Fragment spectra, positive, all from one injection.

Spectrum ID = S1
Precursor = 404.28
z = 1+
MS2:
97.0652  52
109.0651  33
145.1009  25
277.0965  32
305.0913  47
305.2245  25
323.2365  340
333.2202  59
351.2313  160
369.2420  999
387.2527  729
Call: Small ions: 97.0652 C6H9O+. No formula scored well. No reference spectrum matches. Eluted at 5.4 min.

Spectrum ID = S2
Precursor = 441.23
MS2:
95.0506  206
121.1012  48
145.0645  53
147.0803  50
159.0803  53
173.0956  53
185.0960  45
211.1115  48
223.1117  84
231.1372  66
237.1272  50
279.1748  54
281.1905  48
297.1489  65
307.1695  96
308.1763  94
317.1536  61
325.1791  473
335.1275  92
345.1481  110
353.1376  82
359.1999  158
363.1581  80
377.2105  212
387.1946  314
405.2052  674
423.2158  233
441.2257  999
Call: Small ions: 121.1012 C9H13+. No formula scored well. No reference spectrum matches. Eluted at 5.3 min.

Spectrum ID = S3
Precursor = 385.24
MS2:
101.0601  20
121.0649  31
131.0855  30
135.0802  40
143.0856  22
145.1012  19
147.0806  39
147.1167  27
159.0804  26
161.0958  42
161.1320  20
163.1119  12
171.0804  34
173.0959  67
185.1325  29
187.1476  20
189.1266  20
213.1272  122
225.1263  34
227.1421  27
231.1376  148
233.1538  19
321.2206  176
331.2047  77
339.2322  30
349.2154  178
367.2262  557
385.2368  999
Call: Small ions: 135.0802 C9H11O+, 131.0855 C10H11+, 121.0649 C8H9O+. No formula scored well. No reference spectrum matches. Eluted at 5.4 min.

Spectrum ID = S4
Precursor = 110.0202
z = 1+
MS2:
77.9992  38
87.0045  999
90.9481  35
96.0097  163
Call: Probably not a sample metabolite as such: magnesium adduct ion, MgC2H4N3O+. (p = 0.92). Eluted at 5.3 min.

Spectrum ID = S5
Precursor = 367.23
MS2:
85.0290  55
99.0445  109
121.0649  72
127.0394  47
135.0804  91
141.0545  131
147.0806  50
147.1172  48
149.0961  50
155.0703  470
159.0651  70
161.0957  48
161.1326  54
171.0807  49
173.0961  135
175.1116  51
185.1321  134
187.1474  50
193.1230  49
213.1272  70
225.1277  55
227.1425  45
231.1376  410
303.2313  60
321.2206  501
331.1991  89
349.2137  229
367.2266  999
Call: Small ions: 161.1326 C12H17+, 159.0651 C7H11O4+, 155.0703 C8H11O3+, 149.0961 C10H13O+, 147.1172 C11H15+, 141.0545 C7H9O3+, 135.0804 C9H11O+, 127.0394 C6H7O3+, 121.0649 C8H9O+, 99.0445 C5H7O2+, 85.0290 C4H5O2+. No formula scored well. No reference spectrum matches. Eluted at 5.5 min.

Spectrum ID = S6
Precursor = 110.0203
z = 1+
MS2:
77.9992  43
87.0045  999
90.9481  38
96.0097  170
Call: Probably not a sample metabolite as such: magnesium adduct ion, MgC2H4N3O+. (p = 0.92). Eluted at 5.4 min.

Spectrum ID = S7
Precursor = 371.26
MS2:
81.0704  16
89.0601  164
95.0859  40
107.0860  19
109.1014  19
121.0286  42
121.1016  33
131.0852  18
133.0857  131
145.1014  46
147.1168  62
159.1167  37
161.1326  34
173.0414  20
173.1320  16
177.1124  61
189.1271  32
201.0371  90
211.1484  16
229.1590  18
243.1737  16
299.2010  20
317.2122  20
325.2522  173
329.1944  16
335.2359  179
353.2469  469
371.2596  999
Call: Small ions: 161.1326 C12H17+, 159.1167 C12H15+, 147.1168 C11H15+, 145.1014 C11H13+, 133.0857 C6H13O3+, 121.1016 C9H13+, 95.0859 C7H11+, 89.0601 C4H9O2+. No formula scored well. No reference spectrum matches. Eluted at 5.3 min.

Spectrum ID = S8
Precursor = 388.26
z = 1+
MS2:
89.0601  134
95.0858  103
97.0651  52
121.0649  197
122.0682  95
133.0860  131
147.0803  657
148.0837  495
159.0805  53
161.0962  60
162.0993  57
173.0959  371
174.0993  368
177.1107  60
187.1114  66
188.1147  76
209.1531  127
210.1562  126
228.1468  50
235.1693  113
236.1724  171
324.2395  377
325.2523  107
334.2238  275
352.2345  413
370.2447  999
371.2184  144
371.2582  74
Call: Small ions: 133.0860 C6H13O3+, 121.0649 C8H9O+, 97.0651 C6H9O+, 95.0858 C7H11+, 89.0601 C4H9O2+. No formula scored well. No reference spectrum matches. Eluted at 5.4 min.

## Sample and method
Organism or sample type: Homo sapiens
Mass spectrometer: Q Exactive
Material: feces
Method: Q Exactive
Project: AMG SeedGrant
